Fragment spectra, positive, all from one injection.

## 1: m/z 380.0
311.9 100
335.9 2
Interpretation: Reads as inorganic or metal-containing ion. A better scan would help confirm this. Confidence 0.78. RT 7.4 min. Energy setting: 35.

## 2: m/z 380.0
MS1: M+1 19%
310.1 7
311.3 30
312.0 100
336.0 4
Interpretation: Reads as inorganic or metal-containing ion. A better scan would help confirm this. Confidence 0.78. RT 8.3 min. Energy setting: 35.

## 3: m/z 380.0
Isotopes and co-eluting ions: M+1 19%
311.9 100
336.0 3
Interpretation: Reads as inorganic or metal-containing ion. A better scan would help confirm this. Confidence 0.78. RT 7.4 min. Energy setting: 35.

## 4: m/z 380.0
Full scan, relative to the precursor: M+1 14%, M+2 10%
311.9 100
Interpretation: Reads as inorganic or metal-containing ion. A better scan would help confirm this. Confidence 0.78. RT 8.6 min. Energy setting: 35.

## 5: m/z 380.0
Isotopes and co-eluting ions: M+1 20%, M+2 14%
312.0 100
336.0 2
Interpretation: Reads as inorganic or metal-containing ion. A better scan would help confirm this. Confidence 0.78. RT 8.4 min. Energy setting: 35.

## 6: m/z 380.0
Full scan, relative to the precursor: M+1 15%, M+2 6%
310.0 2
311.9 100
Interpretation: Reads as inorganic or metal-containing ion. A better scan would help confirm this. Confidence 0.78. RT 8.7 min. Energy setting: 35.

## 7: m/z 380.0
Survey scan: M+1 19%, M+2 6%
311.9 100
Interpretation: Reads as inorganic or metal-containing ion. A better scan would help confirm this. Confidence 0.78. RT 8.8 min. Energy setting: 35.

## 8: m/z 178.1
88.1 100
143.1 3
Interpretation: Ion formula probably C6H12NO3S+. A better scan would help confirm this. RT 8.2 min. Energy setting: 35.

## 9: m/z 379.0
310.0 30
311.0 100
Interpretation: Reads as inorganic or metal-containing ion. A better scan would help confirm this. Confidence 0.78. RT 8.7 min. Energy setting: 35.

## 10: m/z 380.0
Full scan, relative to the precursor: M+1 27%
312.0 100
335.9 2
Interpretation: Reads as inorganic or metal-containing ion. A better scan would help confirm this. Confidence 0.78. RT 7.5 min. Energy setting: 35.

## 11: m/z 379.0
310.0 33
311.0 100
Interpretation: Reads as inorganic or metal-containing ion. A better scan would help confirm this. Confidence 0.78. RT 8.7 min. Energy setting: 35.

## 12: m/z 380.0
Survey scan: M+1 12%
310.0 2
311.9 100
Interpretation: Reads as inorganic or metal-containing ion. A better scan would help confirm this. Confidence 0.78. RT 8.6 min. Energy setting: 35.

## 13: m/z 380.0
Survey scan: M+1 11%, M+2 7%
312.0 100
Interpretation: Reads as inorganic or metal-containing ion. A better scan would help confirm this. Confidence 0.78. RT 8.6 min. Energy setting: 35.

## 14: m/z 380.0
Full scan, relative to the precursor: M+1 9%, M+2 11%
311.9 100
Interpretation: Reads as inorganic or metal-containing ion. A better scan would help confirm this. Confidence 0.78. RT 8.5 min. Energy setting: 35.

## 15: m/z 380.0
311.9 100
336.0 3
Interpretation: Reads as inorganic or metal-containing ion. A better scan would help confirm this. Confidence 0.78. RT 7.4 min. Energy setting: 35.

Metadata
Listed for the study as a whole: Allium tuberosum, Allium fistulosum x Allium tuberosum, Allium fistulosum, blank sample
MS platform: LTQ-FT (Thermo Fisher Scientific)
Run details: tissue: leaf; cultivar: Kinumidori; organism: Allium tuberosum
Study: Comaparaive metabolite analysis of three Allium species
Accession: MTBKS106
